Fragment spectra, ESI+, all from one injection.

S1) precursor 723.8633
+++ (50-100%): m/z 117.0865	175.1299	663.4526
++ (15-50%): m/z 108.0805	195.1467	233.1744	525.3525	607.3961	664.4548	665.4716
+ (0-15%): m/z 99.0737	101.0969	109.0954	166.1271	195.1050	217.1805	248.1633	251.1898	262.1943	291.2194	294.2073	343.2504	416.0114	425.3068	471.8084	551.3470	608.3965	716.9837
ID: Small ions: 108.0805 C7H10N+, 101.0969 C6H13O+. tR 431 s.

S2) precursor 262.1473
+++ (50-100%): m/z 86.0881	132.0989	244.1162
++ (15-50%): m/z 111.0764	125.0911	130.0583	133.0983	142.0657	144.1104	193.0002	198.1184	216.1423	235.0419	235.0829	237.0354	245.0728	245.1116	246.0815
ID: Best ion formula, uncertain: C11H21N2O5+. What was isolated is the M+1 isotope of that ion. tR 102 s.

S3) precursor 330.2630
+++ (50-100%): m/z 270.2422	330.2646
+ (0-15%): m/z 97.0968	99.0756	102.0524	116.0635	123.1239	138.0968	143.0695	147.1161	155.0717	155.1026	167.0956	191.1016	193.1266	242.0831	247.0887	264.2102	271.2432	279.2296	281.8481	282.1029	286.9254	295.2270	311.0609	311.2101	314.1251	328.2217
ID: Likely formula C18H35NO4 ([M+H]+, ion C18H36NO4+). tR 227 s.
Ranked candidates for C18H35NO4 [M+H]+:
  3-[2-carboxyethyl(dodecyl)amino]propanoic acid, CCCCCCCCCCCCN(CCC(=O)O)CCC(=O)O, p=47%
  none of these, p=53%
Peak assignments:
  270.2422 = C16H32NO2+ (loss of C2H4O2)
  295.2270 = C18H31O3+ (loss of H2O + NH3)
  330.2646 = precursor

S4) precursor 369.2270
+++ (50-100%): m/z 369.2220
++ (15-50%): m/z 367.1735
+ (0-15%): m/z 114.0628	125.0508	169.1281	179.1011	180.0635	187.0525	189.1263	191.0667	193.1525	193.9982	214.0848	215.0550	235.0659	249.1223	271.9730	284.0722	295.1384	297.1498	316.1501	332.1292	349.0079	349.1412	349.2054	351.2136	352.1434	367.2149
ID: Mass differences fit H2O to 351.2136. tR 149 s.

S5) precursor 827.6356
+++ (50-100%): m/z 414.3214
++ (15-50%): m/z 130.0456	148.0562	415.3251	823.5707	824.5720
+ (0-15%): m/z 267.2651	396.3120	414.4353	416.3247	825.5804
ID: Composition C46H87N2O10+; not identified further. tR 306 s.

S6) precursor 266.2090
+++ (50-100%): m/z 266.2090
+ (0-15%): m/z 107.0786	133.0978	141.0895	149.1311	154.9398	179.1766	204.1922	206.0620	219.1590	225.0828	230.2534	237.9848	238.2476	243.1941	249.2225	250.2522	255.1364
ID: Best ion formula, uncertain: C14H29NNaO2+. Another ion of the same compound would help confirm this. tR 246 s.

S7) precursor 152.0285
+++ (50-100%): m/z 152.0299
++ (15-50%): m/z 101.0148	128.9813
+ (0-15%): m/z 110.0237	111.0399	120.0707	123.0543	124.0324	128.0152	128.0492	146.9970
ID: Mass differences fit CO to 124.0324. tR 20 s.

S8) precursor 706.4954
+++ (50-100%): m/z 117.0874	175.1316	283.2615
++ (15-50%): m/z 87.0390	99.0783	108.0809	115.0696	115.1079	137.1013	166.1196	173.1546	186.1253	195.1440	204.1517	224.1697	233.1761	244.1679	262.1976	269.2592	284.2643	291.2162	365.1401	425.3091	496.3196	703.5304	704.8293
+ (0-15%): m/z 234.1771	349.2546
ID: Small ions: 173.1546 C10H21O2+, 108.0809 C7H10N+. tR 406 s.

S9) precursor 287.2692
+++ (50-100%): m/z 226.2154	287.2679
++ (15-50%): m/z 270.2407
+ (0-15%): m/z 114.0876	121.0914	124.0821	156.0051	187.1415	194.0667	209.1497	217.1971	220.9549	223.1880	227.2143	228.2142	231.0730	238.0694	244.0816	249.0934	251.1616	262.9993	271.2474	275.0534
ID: Mass differences fit NH3 to 270.2407. Tentative formulas, best first: C16H35N2O2+ (34% of fragment height). The first would be C16H34N2O2 as [M+H]+. Assuming C16H35N2O2+: peaks explained: 270.2407 C16H32NO2+, 226.2154 C14H28NO+, 187.1415 C9H19N2O2+. tR 218 s.

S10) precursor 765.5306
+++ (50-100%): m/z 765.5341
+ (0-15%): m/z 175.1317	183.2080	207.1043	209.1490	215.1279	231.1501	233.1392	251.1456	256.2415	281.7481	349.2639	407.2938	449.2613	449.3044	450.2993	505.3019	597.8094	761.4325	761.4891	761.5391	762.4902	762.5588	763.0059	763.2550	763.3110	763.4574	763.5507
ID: Best ion formula, uncertain: C38H78NaO13+. Another ion of the same compound would help confirm this. tR 313 s.

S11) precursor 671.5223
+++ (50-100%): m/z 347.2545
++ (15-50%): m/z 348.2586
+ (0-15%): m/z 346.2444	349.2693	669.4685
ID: Best ion formula, uncertain: C40H72NaO6+. tR 323 s.

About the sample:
Sample origin: Homo sapiens
MS platform: maXis
Clinical group: healthy
Material: skin
Study: DrugMetabolism
Tags: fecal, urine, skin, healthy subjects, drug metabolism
